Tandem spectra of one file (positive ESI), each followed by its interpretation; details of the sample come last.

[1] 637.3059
637.3035 1000 <precursor>
337.0235 869 <C11H15O8P2+>
393.0865 637 <C15H23O8P2+>
147.1166 339 <C11H15+>
581.2412 286 <C29H43O8P2+>
525.1806 181 <C25H35O8P2+>
239.0463 156 <C11H12O4P+>
83.0493 91 <C5H7O+>
163.0154 50 <C5H8O4P+>
189.1626 44 <C14H21+>
[M+H]+ of C33H50O8P2; best candidate, uncertain: CC(C)(C)c1ccc(OP2(=O)OCC3(CO2)COP(=O)(Oc2ccc(C(C)(C)C)cc2C(C)(C)C)OC3)c(C(C)(C)C)c1. RT 986 s.
Candidates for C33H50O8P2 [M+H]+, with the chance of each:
- CC(C)(C)c1ccc(OP2(=O)OCC3(CO2)COP(=O)(Oc2ccc(C(C)(C)C)cc2C(C)(C)C)OC3)c(C(C)(C)C)c1 63%
- other 37%

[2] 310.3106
310.3097 1000 <precursor>
83.0857 193 <C6H11+>
293.2836 169 <C20H37O+>
97.1012 148 <C7H13+>
275.2733 104 <C20H35+>
95.0857 99 <C7H11+>
114.0912 81 <C6H12NO+>
81.0702 79 <C6H9+>
69.0702 77 <C5H9+>
109.1011 70 <C8H13+>
A weak lead: FA 20:1 amide, C20H39NO, [M+H]+. RT 1046 s.

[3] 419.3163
149.0233 1000 <C8H5O3+>
85.1016 325 <C6H13+>
127.1482 298 <C9H19+>
71.0858 228 <C5H11+>
293.1740 32
Likely Diisononyl phthalate, CC(C)CCCCCCOC(=O)c1ccccc1C(=O)OCCCCCCC(C)C or a close isomer (C26H42O4, [M+H]+). Likely class: Benzene and substituted derivatives. RT 1170 s.
Candidates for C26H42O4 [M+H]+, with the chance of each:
- Diisononyl phthalate, CC(C)CCCCCCOC(=O)c1ccccc1C(=O)OCCCCCCC(C)C 74%
- Bis(3,5,5-trimethylhexyl) phthalate, CC(CCOC(=O)c1ccccc1C(=O)OCCC(C)CC(C)(C)C)CC(C)(C)C 8%
- other 18%

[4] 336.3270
83.0863 1000 <C6H11+>
97.1014 704 <C7H13+>
95.0862 399 <C7H11+>
111.1185 342
109.1017 329 <C8H13+>
Ion formula probably C22H42NO+. RT 1210 s.

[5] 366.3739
366.3727 1000 <precursor>
349.3463 215 <C24H45O+>
83.0859 205 <C6H11+>
97.1017 163 <C7H13+>
95.0859 108 <C7H11+>
100.0760 98 <C5H10NO+>
69.0702 96 <C5H9+>
109.1017 70 <C8H13+>
135.1173 69 <C10H15+>
121.1016 68 <C9H13+>
Likely formula C24H47NO ([M+H]+, ion C24H48NO+). RT 1215 s.

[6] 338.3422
338.3413 1000 <precursor>
321.3148 191 <C22H41O+>
83.0858 138 <C6H11+>
97.1013 116 <C7H13+>
95.0858 80 <C7H11+>
303.3044 77 <C22H39+>
69.0702 69 <C5H9+>
81.0701 64 <C6H9+>
100.0759 63 <C5H10NO+>
114.0915 53 <C6H12NO+>
Likely formula C22H43NO ([M+H]+, ion C22H44NO+). Likely class: Fatty Acyls. RT 1138 s.

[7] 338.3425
338.3416 1000 <precursor>
88.0762 269 <C4H10NO+>
97.1017 239 <C7H13+>
83.0862 238 <C6H11+>
321.3151 219 <C22H41O+>
102.0916 211 <C5H12NO+>
95.0862 147 <C7H11+>
69.0706 100 <C5H9+>
121.1018 94 <C9H13+>
114.0915 87 <C6H12NO+>
A weak lead: FA 22:1 amide, C22H43NO, [M+H]+. RT 1208 s.

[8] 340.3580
340.3574 1000 <precursor>
88.0764 143 <C4H10NO+>
338.3419 133
102.0920 106 <C5H12NO+>
83.0859 50 <C6H11+>
97.1015 40 <C7H13+>
116.1074 34 <C6H14NO+>
95.0861 30 <C7H11+>
74.0606 30 <C3H8NO+>
321.3153 29
Tentatively Docosanamide, CCCCCCCCCCCCCCCCCCCCCC(N)=O or a related isomer (C22H45NO, [M+H]+). Likely class: Fatty Acyls. RT 1209 s.
Candidates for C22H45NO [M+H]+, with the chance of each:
- Docosanamide, CCCCCCCCCCCCCCCCCCCCCC(N)=O 68%
- other 32%

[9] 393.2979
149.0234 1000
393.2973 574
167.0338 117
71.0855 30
Ion formula probably C22H42NaO4+. RT 1113 s.

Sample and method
MS platform: impact II
Sample: run type: blank
Dataset: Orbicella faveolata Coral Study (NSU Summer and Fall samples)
